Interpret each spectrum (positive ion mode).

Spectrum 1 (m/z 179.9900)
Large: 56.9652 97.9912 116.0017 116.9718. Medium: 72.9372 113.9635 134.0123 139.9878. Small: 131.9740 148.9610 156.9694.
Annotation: Reads as inorganic or metal-containing ion. (p = 0.80). RT 6.0 min.

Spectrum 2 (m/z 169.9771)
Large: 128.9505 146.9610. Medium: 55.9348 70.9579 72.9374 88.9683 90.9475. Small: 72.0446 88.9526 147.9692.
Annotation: Reads as inorganic or metal-containing ion. (p = 0.80). RT 6.0 min.

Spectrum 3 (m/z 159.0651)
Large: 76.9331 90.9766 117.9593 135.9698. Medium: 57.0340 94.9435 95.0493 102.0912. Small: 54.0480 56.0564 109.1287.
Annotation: Reads as inorganic or metal-containing ion. (p = 0.80). RT 6.1 min.

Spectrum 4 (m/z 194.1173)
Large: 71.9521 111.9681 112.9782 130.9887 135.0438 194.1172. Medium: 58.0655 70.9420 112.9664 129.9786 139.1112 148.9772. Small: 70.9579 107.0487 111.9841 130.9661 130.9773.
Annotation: Likely formula C11H16NO2 ([M]+, ion C11H16NO2+). RT 6.1 min.

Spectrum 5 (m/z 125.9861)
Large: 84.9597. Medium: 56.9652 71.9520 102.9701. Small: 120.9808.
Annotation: Likely calcium adduct ion: CaC3H4NO2+. (p = 0.65). RT 6.1 min.

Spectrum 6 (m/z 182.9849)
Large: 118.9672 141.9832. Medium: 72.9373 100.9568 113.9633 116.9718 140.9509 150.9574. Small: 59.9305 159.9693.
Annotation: Reads as inorganic or metal-containing ion. (p = 0.80). RT 6.1 min.

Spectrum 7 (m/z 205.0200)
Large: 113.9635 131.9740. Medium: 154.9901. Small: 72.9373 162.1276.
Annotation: Reads as inorganic or metal-containing ion. (p = 0.80). RT 6.2 min.

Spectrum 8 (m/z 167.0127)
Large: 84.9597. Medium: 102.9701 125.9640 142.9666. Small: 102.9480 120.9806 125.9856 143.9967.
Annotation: Reads as inorganic or metal-containing ion. (p = 0.80). RT 6.2 min.

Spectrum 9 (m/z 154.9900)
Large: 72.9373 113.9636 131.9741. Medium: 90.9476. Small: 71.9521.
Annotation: Reads as inorganic or metal-containing ion. (p = 0.80). RT 6.2 min.

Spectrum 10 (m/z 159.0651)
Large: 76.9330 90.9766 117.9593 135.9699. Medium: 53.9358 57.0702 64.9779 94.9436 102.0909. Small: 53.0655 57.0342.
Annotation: Reads as inorganic or metal-containing ion. (p = 0.80). RT 6.2 min.

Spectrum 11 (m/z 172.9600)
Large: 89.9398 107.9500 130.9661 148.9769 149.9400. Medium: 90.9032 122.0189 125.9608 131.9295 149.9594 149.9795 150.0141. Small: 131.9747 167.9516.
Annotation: Reads as inorganic or metal-containing ion. (p = 0.80). RT 6.2 min.

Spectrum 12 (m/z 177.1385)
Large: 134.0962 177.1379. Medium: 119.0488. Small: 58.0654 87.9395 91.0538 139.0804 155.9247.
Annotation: Likely formula C11H16N2 ([M+H]+, ion C11H17N2+). (p = 0.87). RT 6.3 min.
Fragment ions: 177.1379 C11H17N2+ (precursor) | 134.0962 C9H12N+ loss of C2H5N | 91.0538 C7H7+ loss of C4H10N2 | 58.0654 C3H8N+
Structure candidates for C11H16N2 [M+H]+, most likely first: 1-(3-Methylphenyl)piperazine, Cc1cccc(N2CCNCC2)c1 0.20 | 1-(4-methylphenyl)piperazine, Cc1ccc(N2CCNCC2)cc1 0.05 | Ortho-Methylphenylpiperazine, Cc1ccccc1N1CCNCC1 0.03 | 1-methyl-3-phenylpiperazine, CN1CCNC(c2ccccc2)C1 0.03 | not listed 0.69

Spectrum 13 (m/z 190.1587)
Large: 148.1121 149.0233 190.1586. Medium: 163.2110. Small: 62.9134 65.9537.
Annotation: Ion formula C13H20N+; adduct and structure open. This scan alone may not settle the call. RT 6.3 min.

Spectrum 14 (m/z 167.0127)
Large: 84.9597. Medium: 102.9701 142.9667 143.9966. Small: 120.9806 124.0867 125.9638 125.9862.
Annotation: Reads as inorganic or metal-containing ion. (p = 0.80). RT 6.4 min.

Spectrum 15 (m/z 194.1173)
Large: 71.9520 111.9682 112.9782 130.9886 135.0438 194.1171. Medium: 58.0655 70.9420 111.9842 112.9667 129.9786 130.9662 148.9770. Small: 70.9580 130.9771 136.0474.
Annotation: Likely formula C11H16NO2 ([M]+, ion C11H16NO2+). Much of the strong signal is not assigned to this ion. RT 6.4 min.

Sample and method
Acquired on: Q Exactive
Study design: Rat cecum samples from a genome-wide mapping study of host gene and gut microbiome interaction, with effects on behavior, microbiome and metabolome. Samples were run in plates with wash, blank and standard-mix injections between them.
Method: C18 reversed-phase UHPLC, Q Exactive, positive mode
Run type: blank
Project: SEED - Rat Cecum
Repository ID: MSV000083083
